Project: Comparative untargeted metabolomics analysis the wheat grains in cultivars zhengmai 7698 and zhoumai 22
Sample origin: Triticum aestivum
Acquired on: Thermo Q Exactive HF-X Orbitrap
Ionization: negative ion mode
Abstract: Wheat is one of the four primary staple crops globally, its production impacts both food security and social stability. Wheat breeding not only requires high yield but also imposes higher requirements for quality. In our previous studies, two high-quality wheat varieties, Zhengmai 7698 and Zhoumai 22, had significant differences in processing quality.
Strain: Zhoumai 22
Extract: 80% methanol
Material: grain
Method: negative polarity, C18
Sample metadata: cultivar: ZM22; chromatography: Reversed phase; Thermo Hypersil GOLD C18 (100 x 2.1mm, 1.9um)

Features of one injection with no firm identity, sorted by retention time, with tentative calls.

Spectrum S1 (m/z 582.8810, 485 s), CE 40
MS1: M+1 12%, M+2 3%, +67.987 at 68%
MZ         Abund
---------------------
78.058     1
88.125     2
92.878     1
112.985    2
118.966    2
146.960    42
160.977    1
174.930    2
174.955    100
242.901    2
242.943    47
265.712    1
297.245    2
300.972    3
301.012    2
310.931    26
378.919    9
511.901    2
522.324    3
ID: Likely inorganic or metal-containing ion.

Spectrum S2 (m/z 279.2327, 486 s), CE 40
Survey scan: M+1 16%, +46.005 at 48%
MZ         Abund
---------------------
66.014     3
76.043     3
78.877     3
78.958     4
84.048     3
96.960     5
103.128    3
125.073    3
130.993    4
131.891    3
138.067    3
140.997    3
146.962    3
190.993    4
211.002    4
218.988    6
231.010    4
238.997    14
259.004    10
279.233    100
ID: Best ion formula, uncertain: C18H31O2-. A better scan would help confirm this.

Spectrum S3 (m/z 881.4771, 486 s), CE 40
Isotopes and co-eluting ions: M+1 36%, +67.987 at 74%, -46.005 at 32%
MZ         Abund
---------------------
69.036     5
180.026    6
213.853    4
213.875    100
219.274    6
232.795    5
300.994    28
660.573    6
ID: Best ion formula, uncertain: C44H73F3O12P-. This ion alone may not settle the call. Much of the strong signal is not assigned to this ion.

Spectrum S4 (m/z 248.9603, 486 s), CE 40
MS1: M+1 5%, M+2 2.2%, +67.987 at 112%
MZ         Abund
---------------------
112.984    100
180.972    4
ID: Likely salt cluster ion: C4O4F6Na-.

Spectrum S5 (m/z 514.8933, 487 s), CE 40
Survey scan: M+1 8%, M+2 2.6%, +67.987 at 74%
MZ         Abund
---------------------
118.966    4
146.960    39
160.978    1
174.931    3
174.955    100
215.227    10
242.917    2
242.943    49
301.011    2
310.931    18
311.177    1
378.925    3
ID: Likely inorganic or metal-containing ion. A better scan would help confirm this.

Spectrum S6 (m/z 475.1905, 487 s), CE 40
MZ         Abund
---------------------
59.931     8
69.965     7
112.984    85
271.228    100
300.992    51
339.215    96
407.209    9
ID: Candidate ion formulas, none certain: C25H32FN2O2S2- (score 0.19, explains 65%). The spectrum may be mixed.

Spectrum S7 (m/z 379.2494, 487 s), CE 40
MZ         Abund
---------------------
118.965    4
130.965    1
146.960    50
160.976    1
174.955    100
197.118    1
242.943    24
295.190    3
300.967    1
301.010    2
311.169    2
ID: Best ion formula, uncertain: C22H35O5-. Much of the strong signal is not assigned to this ion. The spectrum may be mixed.

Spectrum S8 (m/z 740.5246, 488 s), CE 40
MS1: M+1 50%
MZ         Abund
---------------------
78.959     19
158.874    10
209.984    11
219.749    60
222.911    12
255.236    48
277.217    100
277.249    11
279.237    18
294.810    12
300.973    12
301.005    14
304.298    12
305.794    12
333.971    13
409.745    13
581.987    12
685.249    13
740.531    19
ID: Best ion formula, uncertain: C41H75NO8P-. Much of the strong signal is not assigned to this ion.

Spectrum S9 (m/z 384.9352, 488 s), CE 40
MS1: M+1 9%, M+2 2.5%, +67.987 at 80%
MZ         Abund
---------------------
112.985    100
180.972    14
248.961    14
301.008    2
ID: Likely salt cluster ion: C6O6F9Na2-.

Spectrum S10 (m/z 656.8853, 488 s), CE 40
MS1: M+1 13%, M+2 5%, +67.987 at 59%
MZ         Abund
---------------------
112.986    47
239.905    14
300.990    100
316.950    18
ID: Likely inorganic or metal-containing ion. A better scan would help confirm this.

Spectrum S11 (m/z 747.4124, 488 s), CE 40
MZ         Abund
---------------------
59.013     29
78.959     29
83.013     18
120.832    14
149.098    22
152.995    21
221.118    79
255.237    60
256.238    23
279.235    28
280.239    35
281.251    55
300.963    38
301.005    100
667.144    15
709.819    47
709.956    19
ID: Unknown. The spectrum may be mixed.

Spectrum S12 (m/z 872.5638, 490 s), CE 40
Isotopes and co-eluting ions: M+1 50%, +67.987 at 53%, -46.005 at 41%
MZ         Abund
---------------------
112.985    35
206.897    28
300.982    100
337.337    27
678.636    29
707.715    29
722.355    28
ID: Best ion formula, uncertain: C46H83NO12P-. This ion alone may not settle the call. Much of the strong signal is not assigned to this ion.

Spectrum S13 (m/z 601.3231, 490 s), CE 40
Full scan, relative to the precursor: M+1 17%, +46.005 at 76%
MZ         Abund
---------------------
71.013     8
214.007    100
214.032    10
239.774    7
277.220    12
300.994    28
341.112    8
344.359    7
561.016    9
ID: Best ion formula, uncertain: C30H49O12-. A better scan would help confirm this. Much of the strong signal is not assigned to this ion.

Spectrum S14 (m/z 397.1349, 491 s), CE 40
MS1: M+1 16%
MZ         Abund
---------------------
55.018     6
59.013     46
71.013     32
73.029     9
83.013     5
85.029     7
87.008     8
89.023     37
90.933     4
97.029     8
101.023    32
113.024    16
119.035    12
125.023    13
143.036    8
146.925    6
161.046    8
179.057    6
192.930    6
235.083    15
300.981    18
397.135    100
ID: Losses from the precursor: C12H20O10 to 73.029.

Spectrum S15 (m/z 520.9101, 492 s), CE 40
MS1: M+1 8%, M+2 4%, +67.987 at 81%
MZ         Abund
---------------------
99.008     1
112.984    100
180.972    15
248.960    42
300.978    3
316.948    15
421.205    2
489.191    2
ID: Likely inorganic or metal-containing ion.
